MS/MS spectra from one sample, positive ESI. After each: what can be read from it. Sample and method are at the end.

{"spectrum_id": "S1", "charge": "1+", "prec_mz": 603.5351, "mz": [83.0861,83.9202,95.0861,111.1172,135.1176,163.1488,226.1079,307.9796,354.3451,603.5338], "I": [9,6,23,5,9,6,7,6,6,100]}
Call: Best ion formula, uncertain: C39H71O4+. (p = 0.56). Observed at 13.7 min. Collision energy 22.5.
Assigned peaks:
83.0861 C6H11+
95.0861 C7H11+
111.1172 C8H15+
135.1176 C10H15+
163.1488 C12H19+
603.5338 C39H71O4+ (precursor)

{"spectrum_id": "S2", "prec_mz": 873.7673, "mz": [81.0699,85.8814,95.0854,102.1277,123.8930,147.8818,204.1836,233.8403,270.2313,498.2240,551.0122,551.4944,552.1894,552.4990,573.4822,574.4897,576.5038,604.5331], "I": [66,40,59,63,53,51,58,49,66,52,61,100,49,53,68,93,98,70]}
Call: Ion formula C54H101N2O6+; adduct and structure open. Another ion of the same compound would help confirm this. (p = 0.93). Observed at 13.7 min. Collision energy 22.5.
Assigned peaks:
81.0699 C6H9+
95.0854 C7H11+
102.1277 C6H16N+
552.4990 C34H66NO4+
573.4822 C32H65N2O6+
604.5331 C38H70NO4+

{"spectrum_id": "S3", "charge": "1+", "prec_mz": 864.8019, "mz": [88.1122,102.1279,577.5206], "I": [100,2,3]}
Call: Best ion formula, uncertain: C54H106NO6+. Likely class: Glycerolipids. (p = 0.75). Observed at 13.7 min. Collision energy 22.5.

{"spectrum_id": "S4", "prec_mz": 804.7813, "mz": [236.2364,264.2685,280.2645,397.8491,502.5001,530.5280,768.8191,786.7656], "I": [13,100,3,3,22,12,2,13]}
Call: [M+H]+ of C52H101NO4; a weak lead is CCCCCCCCCCCCCC=CC(O)C(COC(=O)CCCCCCCCCCCCCCCCC)NC(=O)CCCCCCCCCCCCCCC or something close to it. (p = 0.52). Observed at 13.8 min. Collision energy 22.5.
Chance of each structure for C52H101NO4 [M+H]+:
CCCCCCCCCCCCCC=CC(O)C(COC(=O)CCCCCCCCCCCCCCC)NC(=O)CCCCCCCCCCCCCCCCC, p=0.11
CCCCCCCCCCCCCC=CC(O)C(COC(=O)CCCCCCCCCCCCCCCCC)NC(=O)CCCCCCCCCCCCCCC, p=0.09
something else, p=0.80
Assigned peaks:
236.2364 C16H30N+
264.2685 C18H34N+
502.5001 C34H64NO+
530.5280 C36H68NO+
786.7656 C52H100NO3+ (loss of H2O)

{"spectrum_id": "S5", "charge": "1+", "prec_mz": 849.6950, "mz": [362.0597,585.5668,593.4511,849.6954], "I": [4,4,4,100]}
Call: Best ion formula, uncertain: C53H94NaO6+. This scan alone may not settle the call. Observed at 13.8 min. Collision energy 22.5.

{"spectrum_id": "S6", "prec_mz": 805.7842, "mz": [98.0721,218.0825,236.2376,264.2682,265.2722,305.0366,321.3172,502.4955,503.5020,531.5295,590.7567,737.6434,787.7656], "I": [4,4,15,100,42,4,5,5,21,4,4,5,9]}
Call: [M+H]+ of C52H101NO4; a weak lead is CCCCCCCCCCCCCC=CC(O)C(COC(=O)CCCCCCCCCCCCCCCCC)NC(=O)CCCCCCCCCCCCCCC or something close to it. What was isolated is the M+1 isotope of that ion. (p = 0.51). Observed at 13.8 min. Collision energy 22.5.

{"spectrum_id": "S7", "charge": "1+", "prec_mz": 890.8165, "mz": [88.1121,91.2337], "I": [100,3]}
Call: Best ion formula, uncertain: C56H108NO6+. (p = 0.73). Observed at 13.8 min. Collision energy 22.5.

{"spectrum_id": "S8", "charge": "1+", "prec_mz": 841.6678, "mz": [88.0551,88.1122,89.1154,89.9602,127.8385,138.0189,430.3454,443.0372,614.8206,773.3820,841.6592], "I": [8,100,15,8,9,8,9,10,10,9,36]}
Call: Ion formula C51H94KO6+; adduct and structure open. Another ion of the same compound would help confirm this. Some main peaks are unassigned, so the spectrum may be mixed. Observed at 13.8 min. Collision energy 22.5.

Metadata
Organism or sample type: Homo sapiens
Acquired on: Thermo Q Exactive Orbitrap
Treatment: desaturase inhibitor
Time: 24 h
Strain: HepG2
Material: HepG2 cells
Method: Reversed phase; Acquity CSH C18 (100 x 2.1mm, 1.7um)
Data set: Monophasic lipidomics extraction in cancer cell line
